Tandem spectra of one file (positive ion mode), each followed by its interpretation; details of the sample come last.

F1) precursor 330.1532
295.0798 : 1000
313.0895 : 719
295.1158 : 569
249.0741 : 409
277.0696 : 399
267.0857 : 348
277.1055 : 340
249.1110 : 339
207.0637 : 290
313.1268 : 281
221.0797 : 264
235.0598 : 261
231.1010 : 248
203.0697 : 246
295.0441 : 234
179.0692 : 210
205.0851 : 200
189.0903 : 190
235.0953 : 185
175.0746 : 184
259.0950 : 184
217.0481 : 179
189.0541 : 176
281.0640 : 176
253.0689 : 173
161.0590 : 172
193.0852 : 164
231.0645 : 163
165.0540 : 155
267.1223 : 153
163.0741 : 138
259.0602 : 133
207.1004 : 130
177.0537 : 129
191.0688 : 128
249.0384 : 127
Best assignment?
Ion C15H24NO7+, likely [M+NH4]+ of C15H20O7; structure open. Retention 147 s.
Annotated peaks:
  161.0590 C10H9O2+
  163.0741 C10H11O2+
  165.0540 C9H9O3+
  175.0746 C11H11O2+
  177.0537 C10H9O3+
  179.0692 C10H11O3+
  189.0903 C12H13O2+
  193.0852 C11H13O3+
  203.0697 C12H11O3+
  205.0851 C12H13O3+
  207.1004 C12H15O3+
  217.0481 C12H9O4+
  221.0797 C12H13O4+
  231.0645 C13H11O4+ loss of C2H13NO3
  231.1010 C14H15O3+ loss of CH9NO4
  235.0598 C12H11O5+ loss of C3H13NO2
  235.0953 C13H15O4+ loss of C2H9NO3
  249.0741 C13H13O5+ loss of C2H11NO2
  249.1110 C14H17O4+ loss of CH7NO3
  253.0689 C12H13O6+ loss of C3H11NO
  259.0950 C15H15O4+ loss of H9NO3
  267.0857 C13H15O6+ loss of C2H9NO
  267.1223 C14H19O5+ loss of CH5NO2
  277.1055 C15H17O5+ loss of 2 H2O + NH3
  295.1158 C15H19O6+ loss of H2O + NH3
  313.1268 C15H21O7+ loss of NH3

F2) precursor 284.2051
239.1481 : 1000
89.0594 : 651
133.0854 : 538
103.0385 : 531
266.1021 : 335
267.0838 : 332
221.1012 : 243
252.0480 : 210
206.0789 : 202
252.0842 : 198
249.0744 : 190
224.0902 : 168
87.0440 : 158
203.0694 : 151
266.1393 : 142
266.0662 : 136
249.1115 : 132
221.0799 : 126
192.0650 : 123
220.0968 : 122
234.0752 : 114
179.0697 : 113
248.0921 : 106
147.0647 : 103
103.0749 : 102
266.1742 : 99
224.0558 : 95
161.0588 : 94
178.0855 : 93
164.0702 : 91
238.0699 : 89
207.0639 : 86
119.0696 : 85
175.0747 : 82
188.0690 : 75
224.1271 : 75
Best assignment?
Composition C12H30NO6+; not identified further. A better scan would help confirm this. Retention 147 s.

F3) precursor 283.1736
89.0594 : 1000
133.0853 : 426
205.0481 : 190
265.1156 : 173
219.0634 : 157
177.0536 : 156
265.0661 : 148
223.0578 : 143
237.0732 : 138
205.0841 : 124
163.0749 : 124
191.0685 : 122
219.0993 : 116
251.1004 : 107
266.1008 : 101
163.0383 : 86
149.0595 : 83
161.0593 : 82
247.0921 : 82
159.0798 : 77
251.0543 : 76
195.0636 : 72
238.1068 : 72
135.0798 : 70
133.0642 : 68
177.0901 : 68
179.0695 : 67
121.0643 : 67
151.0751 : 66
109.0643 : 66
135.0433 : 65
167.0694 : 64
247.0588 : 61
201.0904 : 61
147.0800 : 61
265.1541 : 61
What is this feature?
[M+H]+ of C12H26O7; best candidate, uncertain: Hexaethylene glycol, OCCOCCOCCOCCOCCOCCO. Retention 147 s.

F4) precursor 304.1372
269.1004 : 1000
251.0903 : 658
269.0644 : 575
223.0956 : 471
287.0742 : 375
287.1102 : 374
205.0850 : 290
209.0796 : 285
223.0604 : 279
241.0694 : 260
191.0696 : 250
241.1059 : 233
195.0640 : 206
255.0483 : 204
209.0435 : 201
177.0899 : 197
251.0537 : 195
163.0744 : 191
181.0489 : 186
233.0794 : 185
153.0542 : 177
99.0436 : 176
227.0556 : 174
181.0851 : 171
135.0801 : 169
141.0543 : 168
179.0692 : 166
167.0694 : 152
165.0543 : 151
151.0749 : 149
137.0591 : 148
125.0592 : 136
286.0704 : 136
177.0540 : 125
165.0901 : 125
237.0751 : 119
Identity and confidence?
Ion C13H22NO7+, likely [M+NH4]+ of C13H18O7; structure open. Retention 151 s.
Annotated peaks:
  99.0436 C5H7O2+
  125.0592 C7H9O2+
  135.0801 C9H11O+
  137.0591 C8H9O2+
  141.0543 C7H9O3+
  151.0749 C9H11O2+
  153.0542 C8H9O3+
  163.0744 C10H11O2+
  165.0543 C9H9O3+
  165.0901 C10H13O2+
  167.0694 C9H11O3+
  177.0540 C10H9O3+
  177.0899 C11H13O2+
  179.0692 C10H11O3+
  181.0851 C10H13O3+
  191.0696 C11H11O3+
  195.0640 C10H11O4+
  205.0850 C12H13O3+ loss of CH9NO4
  209.0435 C10H9O5+ loss of C3H13NO2
  209.0796 C11H13O4+ loss of C2H9NO3
  223.0956 C12H15O4+ loss of CH7NO3
  233.0794 C13H13O4+ loss of H9NO3
  237.0751 C12H13O5+ loss of CH9NO2
  241.0694 C11H13O6+ loss of C2H9NO
  241.1059 C12H17O5+ loss of CH5NO2
  251.0903 C13H15O5+ loss of 2 H2O + NH3
  269.1004 C13H17O6+ loss of H2O + NH3

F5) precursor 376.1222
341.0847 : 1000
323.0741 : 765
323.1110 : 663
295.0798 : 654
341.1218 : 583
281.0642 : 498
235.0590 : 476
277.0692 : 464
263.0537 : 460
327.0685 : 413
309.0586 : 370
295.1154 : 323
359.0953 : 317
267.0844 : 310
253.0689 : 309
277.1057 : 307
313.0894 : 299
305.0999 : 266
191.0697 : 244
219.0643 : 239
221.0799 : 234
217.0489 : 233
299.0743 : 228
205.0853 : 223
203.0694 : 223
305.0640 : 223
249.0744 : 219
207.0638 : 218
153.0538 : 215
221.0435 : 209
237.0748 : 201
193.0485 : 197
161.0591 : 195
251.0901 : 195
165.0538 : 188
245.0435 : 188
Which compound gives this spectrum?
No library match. No formula scored well. Precursor loses NH3 to 359.0953, H2O + NH3 to 341.0847. Fragments with one fitting formula: 153.0538 C8H9O3+. Retention 151 s.

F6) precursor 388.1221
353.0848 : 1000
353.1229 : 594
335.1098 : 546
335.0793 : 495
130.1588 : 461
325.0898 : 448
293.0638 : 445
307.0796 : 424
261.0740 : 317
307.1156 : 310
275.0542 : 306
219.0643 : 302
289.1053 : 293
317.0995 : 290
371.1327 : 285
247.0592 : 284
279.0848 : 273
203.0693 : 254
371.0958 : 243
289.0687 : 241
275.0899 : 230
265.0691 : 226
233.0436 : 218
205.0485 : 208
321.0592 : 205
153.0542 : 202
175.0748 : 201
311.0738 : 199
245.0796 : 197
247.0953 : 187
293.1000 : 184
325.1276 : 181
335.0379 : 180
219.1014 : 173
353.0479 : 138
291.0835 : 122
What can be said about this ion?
Ion C16H22NO10+, likely [M+NH4]+ of C16H18O10; structure open. A better scan would help confirm this. Retention 152 s.
Annotated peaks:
  153.0542 C8H9O3+
  175.0748 C11H11O2+
  203.0693 C12H11O3+
  205.0485 C11H9O4+
  219.0643 C12H11O4+
  219.1014 C13H15O3+
  245.0796 C14H13O4+
  247.0592 C13H11O5+
  247.0953 C14H15O4+
  261.0740 C14H13O5+
  265.0691 C13H13O6+
  275.0542 C14H11O6+
  275.0899 C15H15O5+
  279.0848 C14H15O6+
  289.0687 C15H13O6+ loss of CH9NO4
  293.0638 C14H13O7+ loss of C2H9NO3
  293.1000 C15H17O6+ loss of CH5NO4
  307.0796 C15H15O7+ loss of CH7NO3
  321.0592 C15H13O8+ loss of CH9NO2
  325.0898 C15H17O8+ loss of CH5NO2
  353.0848 C16H17O9+ loss of H2O + NH3
  371.0958 C16H19O10+ loss of NH3

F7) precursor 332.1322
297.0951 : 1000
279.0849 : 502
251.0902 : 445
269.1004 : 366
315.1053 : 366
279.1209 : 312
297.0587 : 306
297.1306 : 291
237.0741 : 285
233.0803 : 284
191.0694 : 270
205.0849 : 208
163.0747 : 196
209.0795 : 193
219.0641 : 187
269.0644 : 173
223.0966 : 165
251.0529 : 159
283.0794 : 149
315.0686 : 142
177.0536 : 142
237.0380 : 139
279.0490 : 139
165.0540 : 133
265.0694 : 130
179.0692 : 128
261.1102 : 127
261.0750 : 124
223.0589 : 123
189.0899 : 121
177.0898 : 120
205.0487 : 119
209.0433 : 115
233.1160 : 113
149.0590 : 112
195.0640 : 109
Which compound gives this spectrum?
Best ion formula, uncertain: C14H22NO8+. Retention 153 s.
Annotated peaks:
  149.0590 C9H9O2+
  163.0747 C10H11O2+
  165.0540 C9H9O3+
  177.0536 C10H9O3+
  177.0898 C11H13O2+
  179.0692 C10H11O3+
  189.0899 C12H13O2+
  191.0694 C11H11O3+
  195.0640 C10H11O4+
  205.0487 C11H9O4+
  205.0849 C12H13O3+
  209.0795 C11H13O4+
  219.0641 C12H11O4+
  223.0589 C11H11O5+
  233.0803 C13H13O4+ loss of CH9NO4
  237.0380 C11H9O6+ loss of C3H13NO2
  237.0741 C12H13O5+ loss of C2H9NO3
  251.0902 C13H15O5+ loss of CH7NO3
  261.0750 C14H13O5+ loss of H9NO3
  265.0694 C13H13O6+ loss of CH9NO2
  269.0644 C12H13O7+ loss of C2H9NO
  269.1004 C13H17O6+ loss of CH5NO2
  279.0849 C14H15O6+ loss of 2 H2O + NH3
  283.0794 C13H15O7+ loss of CH7NO
  297.0951 C14H17O7+ loss of H2O + NH3
  315.1053 C14H19O8+ loss of NH3

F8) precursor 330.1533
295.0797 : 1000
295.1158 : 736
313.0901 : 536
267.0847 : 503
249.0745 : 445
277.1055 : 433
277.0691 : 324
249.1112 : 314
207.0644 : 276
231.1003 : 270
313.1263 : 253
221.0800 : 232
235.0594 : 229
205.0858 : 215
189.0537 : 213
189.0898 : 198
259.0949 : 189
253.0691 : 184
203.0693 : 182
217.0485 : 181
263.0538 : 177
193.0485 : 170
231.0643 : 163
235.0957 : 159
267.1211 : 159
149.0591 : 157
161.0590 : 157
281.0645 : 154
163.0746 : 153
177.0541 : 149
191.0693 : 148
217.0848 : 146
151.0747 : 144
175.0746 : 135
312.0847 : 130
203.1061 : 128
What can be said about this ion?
Ion C15H24NO7+, likely [M+NH4]+ of C15H20O7; structure open. Retention 154 s.
Annotated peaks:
  149.0591 C9H9O2+
  151.0747 C9H11O2+
  161.0590 C10H9O2+
  163.0746 C10H11O2+
  175.0746 C11H11O2+
  177.0541 C10H9O3+
  189.0898 C12H13O2+
  203.0693 C12H11O3+
  203.1061 C13H15O2+
  205.0858 C12H13O3+
  217.0485 C12H9O4+
  217.0848 C13H13O3+
  221.0800 C12H13O4+
  231.0643 C13H11O4+ loss of C2H13NO3
  231.1003 C14H15O3+ loss of CH9NO4
  235.0594 C12H11O5+ loss of C3H13NO2
  235.0957 C13H15O4+ loss of C2H9NO3
  249.0745 C13H13O5+ loss of C2H11NO2
  249.1112 C14H17O4+ loss of CH7NO3
  253.0691 C12H13O6+ loss of C3H11NO
  259.0949 C15H15O4+ loss of H9NO3
  267.0847 C13H15O6+ loss of C2H9NO
  267.1211 C14H19O5+ loss of CH5NO2
  277.1055 C15H17O5+ loss of 2 H2O + NH3
  295.1158 C15H19O6+ loss of H2O + NH3
  313.1263 C15H21O7+ loss of NH3

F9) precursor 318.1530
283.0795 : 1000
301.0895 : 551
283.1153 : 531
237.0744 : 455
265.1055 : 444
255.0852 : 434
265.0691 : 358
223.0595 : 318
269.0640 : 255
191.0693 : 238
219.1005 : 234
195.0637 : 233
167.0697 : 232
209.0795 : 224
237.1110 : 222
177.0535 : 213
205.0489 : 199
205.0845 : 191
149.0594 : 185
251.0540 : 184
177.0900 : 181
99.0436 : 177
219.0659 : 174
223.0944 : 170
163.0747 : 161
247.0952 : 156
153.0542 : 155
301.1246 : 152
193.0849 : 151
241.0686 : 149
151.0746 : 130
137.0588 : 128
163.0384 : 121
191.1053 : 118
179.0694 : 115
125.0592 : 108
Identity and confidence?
Ion C14H24NO7+, likely [M+NH4]+ of C14H20O7; structure open. A better scan would help confirm this. Retention 158 s.
Annotated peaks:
  99.0436 C5H7O2+
  125.0592 C7H9O2+
  137.0588 C8H9O2+
  149.0594 C9H9O2+
  151.0746 C9H11O2+
  153.0542 C8H9O3+
  163.0384 C9H7O3+
  163.0747 C10H11O2+
  167.0697 C9H11O3+
  177.0900 C11H13O2+
  191.0693 C11H11O3+
  191.1053 C12H15O2+
  193.0849 C11H13O3+
  205.0489 C11H9O4+
  205.0845 C12H13O3+
  209.0795 C11H13O4+
  219.1005 C13H15O3+ loss of CH9NO4
  223.0595 C11H11O5+ loss of C3H13NO2
  237.0744 C12H13O5+ loss of C2H11NO2
  237.1110 C13H17O4+ loss of CH7NO3
  247.0952 C14H15O4+ loss of H9NO3
  255.0852 C12H15O6+ loss of C2H9NO
  265.1055 C14H17O5+ loss of 2 H2O + NH3

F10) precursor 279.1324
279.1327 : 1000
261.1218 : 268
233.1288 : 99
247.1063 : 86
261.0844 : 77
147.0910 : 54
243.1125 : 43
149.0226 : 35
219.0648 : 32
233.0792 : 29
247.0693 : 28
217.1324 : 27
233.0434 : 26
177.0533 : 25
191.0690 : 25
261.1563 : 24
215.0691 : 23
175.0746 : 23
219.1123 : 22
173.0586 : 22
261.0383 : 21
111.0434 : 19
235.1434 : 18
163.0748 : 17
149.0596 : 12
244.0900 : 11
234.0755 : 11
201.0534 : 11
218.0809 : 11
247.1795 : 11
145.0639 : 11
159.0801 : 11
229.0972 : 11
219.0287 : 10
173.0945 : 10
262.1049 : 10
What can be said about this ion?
Ion C14H19N2O4+, likely [M+H]+ of C14H18N2O4; structure open. Retention 159 s.
Annotated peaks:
  111.0434 C6H7O2+
  145.0639 C10H9O+
  147.0910 C9H11N2+
  149.0226 C8H5O3+
  149.0596 C9H9O2+
  159.0801 C11H11O+
  163.0748 C10H11O2+
  173.0586 C11H9O2+
  175.0746 C11H11O2+
  177.0533 C10H9O3+
  191.0690 C11H11O3+ loss of C3H8N2O
  201.0534 C12H9O3+ loss of C2H10N2O
  215.0691 C13H11O3+ loss of CH8N2O
  217.1324 C13H17N2O+ loss of CH2O3
  218.0809 C12H12NO3+ loss of C2H7NO
  219.0648 C12H11O4+ loss of C2H8N2
  219.1123 C12H15N2O2+ loss of C2H4O2
  233.0792 C13H13O4+ loss of CH6N2
  234.0755 C12H12NO4+ loss of C2H7N
  235.1434 C13H19N2O2+ loss of CO2
  243.1125 C14H15N2O2+ loss of 2 H2O
  247.1063 C13H15N2O3+ loss of CH4O
  261.1218 C14H17N2O3+ loss of H2O
  279.1327 C14H19N2O4+ precursor

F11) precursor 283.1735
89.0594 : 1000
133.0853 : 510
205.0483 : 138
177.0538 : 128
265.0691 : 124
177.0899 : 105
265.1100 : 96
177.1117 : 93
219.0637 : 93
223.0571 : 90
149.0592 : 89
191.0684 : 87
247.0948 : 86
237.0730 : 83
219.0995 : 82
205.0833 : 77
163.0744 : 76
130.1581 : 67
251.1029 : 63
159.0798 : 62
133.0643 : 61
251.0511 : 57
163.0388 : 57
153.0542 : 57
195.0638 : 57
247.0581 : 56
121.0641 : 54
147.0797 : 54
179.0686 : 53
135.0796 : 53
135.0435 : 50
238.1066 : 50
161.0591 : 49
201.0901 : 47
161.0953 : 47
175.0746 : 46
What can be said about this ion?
[M+H]+ of C12H26O7; best candidate, uncertain: Hexaethylene glycol, OCCOCCOCCOCCOCCOCCO. Class: Organooxygen compounds. Retention 159 s.
Annotated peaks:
  89.0594 C4H9O2+
  121.0641 C8H9O+
  133.0643 C9H9O+
  133.0853 C6H13O3+
  135.0435 C8H7O2+
  135.0796 C9H11O+
  147.0797 C10H11O+
  149.0592 C9H9O2+
  153.0542 C8H9O3+
  177.1117 C8H17O4+
Ranked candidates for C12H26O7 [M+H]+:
  0.62 Hexaethylene glycol, OCCOCCOCCOCCOCCOCCO
  0.38 not listed

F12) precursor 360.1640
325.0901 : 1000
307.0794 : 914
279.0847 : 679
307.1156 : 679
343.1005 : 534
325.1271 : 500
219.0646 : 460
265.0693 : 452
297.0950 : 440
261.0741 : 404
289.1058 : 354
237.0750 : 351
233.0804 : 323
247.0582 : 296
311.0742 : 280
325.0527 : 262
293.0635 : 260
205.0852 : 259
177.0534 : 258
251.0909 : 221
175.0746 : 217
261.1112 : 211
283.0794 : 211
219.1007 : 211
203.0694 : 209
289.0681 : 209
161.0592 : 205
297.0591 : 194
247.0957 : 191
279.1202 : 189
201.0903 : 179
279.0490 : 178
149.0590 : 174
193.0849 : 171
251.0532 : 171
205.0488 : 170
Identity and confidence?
Ion C16H26NO8+, likely [M+NH4]+ of C16H22O8; structure open. Retention 160 s.
Annotated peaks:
  149.0590 C9H9O2+
  161.0592 C10H9O2+
  175.0746 C11H11O2+
  177.0534 C10H9O3+
  193.0849 C11H13O3+
  201.0903 C13H13O2+
  219.1007 C13H15O3+
  233.0804 C13H13O4+
  247.0582 C13H11O5+
  247.0957 C14H15O4+
  251.0909 C13H15O5+
  261.0741 C14H13O5+ loss of C2H13NO3
  261.1112 C15H17O4+ loss of CH9NO4
  265.0693 C13H13O6+ loss of C3H13NO2
  279.0847 C14H15O6+ loss of C2H11NO2
  283.0794 C13H15O7+ loss of C3H11NO
  289.1058 C16H17O5+ loss of H9NO3
  297.0950 C14H17O7+ loss of C2H9NO
  307.1156 C16H19O6+ loss of 2 H2O + NH3
  325.1271 C16H21O7+ loss of H2O + NH3

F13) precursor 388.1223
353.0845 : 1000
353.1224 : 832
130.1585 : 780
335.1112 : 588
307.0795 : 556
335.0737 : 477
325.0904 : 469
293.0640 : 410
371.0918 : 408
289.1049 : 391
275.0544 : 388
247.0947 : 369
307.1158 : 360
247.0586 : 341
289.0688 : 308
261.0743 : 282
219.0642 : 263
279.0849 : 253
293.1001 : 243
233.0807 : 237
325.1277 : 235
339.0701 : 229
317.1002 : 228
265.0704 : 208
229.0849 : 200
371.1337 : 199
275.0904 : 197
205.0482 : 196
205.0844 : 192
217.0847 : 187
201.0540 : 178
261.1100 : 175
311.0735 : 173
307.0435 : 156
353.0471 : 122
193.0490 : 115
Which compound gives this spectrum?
Ion C16H22NO10+, likely [M+NH4]+ of C16H18O10; structure open. A better scan would help confirm this. Retention 161 s.
Annotated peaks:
  193.0490 C10H9O4+
  201.0540 C12H9O3+
  205.0482 C11H9O4+
  205.0844 C12H13O3+
  217.0847 C13H13O3+
  219.0642 C12H11O4+
  229.0849 C14H13O3+
  233.0807 C13H13O4+
  247.0586 C13H11O5+
  247.0947 C14H15O4+
  261.0743 C14H13O5+
  265.0704 C13H13O6+
  275.0544 C14H11O6+
  275.0904 C15H15O5+
  279.0849 C14H15O6+
  289.0688 C15H13O6+ loss of CH9NO4
  293.0640 C14H13O7+ loss of C2H9NO3
  293.1001 C15H17O6+ loss of CH5NO4
  307.0435 C14H11O8+ loss of C2H11NO2
  307.0795 C15H15O7+ loss of CH7NO3
  325.0904 C15H17O8+ loss of CH5NO2
  335.0737 C16H15O8+ loss of 2 H2O + NH3
  339.0701 C15H15O9+ loss of CH7NO
  353.0845 C16H17O9+ loss of H2O + NH3

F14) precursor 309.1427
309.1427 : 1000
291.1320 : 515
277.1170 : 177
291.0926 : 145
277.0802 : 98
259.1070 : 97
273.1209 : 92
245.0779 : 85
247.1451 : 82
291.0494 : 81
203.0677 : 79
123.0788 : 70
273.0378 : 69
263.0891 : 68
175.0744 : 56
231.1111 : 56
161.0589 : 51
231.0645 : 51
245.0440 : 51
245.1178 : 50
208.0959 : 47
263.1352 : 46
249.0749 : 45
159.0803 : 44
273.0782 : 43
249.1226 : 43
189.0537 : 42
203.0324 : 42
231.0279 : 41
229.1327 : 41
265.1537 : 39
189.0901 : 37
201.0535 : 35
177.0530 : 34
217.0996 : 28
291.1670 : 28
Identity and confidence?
Ion C15H21N2O5+, likely [M+H]+ of C15H20N2O5; structure open. Retention 162 s.
Annotated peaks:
  159.0803 C11H11O+
  161.0589 C10H9O2+
  175.0744 C11H11O2+
  177.0530 C10H9O3+
  189.0537 C11H9O3+
  189.0901 C12H13O2+
  201.0535 C12H9O3+
  208.0959 C11H14NO3+
  229.1327 C14H17N2O+ loss of CH4O4
  231.0645 C13H11O4+ loss of C2H10N2O
  231.1111 C13H15N2O2+ loss of C2H6O3
  249.0749 C13H13O5+ loss of C2H8N2
  249.1226 C13H17N2O3+ loss of C2H4O2
  259.1070 C14H15N2O3+ loss of CH6O2
  265.1537 C14H21N2O3+ loss of CO2
  277.1170 C14H17N2O4+ loss of CH4O
  291.1320 C15H19N2O4+ loss of H2O
  309.1427 C15H21N2O5+ precursor

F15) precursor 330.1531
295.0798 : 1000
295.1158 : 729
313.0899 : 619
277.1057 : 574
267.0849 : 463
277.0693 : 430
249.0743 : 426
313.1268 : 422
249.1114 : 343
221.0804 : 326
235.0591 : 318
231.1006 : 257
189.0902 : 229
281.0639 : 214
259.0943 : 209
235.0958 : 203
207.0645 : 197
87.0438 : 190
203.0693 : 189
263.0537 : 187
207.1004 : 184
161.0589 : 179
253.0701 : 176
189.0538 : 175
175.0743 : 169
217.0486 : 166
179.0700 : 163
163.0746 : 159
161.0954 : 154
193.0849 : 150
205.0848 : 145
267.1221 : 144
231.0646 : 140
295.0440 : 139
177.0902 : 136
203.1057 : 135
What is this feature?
Ion C15H24NO7+, likely [M+NH4]+ of C15H20O7; structure open. Retention 163 s.
Annotated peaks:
  87.0438 C4H7O2+
  161.0589 C10H9O2+
  161.0954 C11H13O+
  163.0746 C10H11O2+
  175.0743 C11H11O2+
  177.0902 C11H13O2+
  179.0700 C10H11O3+
  189.0902 C12H13O2+
  193.0849 C11H13O3+
  203.0693 C12H11O3+
  203.1057 C13H15O2+
  205.0848 C12H13O3+
  207.1004 C12H15O3+
  217.0486 C12H9O4+
  221.0804 C12H13O4+
  231.0646 C13H11O4+ loss of C2H13NO3
  231.1006 C14H15O3+ loss of CH9NO4
  235.0591 C12H11O5+ loss of C3H13NO2
  235.0958 C13H15O4+ loss of C2H9NO3
  249.0743 C13H13O5+ loss of C2H11NO2
  249.1114 C14H17O4+ loss of CH7NO3
  253.0701 C12H13O6+ loss of C3H11NO
  267.0849 C13H15O6+ loss of C2H9NO
  267.1221 C14H19O5+ loss of CH5NO2
  277.1057 C15H17O5+ loss of 2 H2O + NH3
  295.1158 C15H19O6+ loss of H2O + NH3
  313.1268 C15H21O7+ loss of NH3

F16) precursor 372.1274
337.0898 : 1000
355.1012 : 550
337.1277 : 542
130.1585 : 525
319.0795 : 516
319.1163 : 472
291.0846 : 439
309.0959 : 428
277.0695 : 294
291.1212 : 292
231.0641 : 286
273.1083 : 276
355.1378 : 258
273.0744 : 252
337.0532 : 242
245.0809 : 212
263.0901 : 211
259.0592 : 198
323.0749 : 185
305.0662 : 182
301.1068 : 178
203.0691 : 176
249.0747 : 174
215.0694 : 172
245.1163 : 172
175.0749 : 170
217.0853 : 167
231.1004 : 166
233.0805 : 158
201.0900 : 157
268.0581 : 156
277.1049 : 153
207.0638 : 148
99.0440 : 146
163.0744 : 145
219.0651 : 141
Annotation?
Composition C16H22NO9+; not identified further. A better scan would help confirm this. Retention 163 s.
Annotated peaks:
  99.0440 C5H7O2+
  163.0744 C10H11O2+
  175.0749 C11H11O2+
  201.0900 C13H13O2+
  203.0691 C12H11O3+
  207.0638 C11H11O4+
  215.0694 C13H11O3+
  217.0853 C13H13O3+
  219.0651 C12H11O4+
  231.0641 C13H11O4+
  231.1004 C14H15O3+
  233.0805 C13H13O4+
  245.1163 C15H17O3+
  249.0747 C13H13O5+
  259.0592 C14H11O5+
  263.0901 C14H15O5+
  273.0744 C15H13O5+ loss of CH9NO4
  277.0695 C14H13O6+ loss of C2H9NO3
  291.0846 C15H15O6+ loss of CH7NO3
  309.0959 C15H17O7+ loss of CH5NO2
  319.0795 C16H15O7+ loss of 2 H2O + NH3
  323.0749 C15H15O8+ loss of CH7NO
  337.0898 C16H17O8+ loss of H2O + NH3
  355.1012 C16H19O9+ loss of NH3

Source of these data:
Source given for the study: environmental samples
MS platform: Q Exactive
Method: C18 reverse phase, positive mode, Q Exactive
Material: soil dissolved organic matter
Extract: solid phase extraction (PPL), methanol
Data set: Soil DOM
Tags: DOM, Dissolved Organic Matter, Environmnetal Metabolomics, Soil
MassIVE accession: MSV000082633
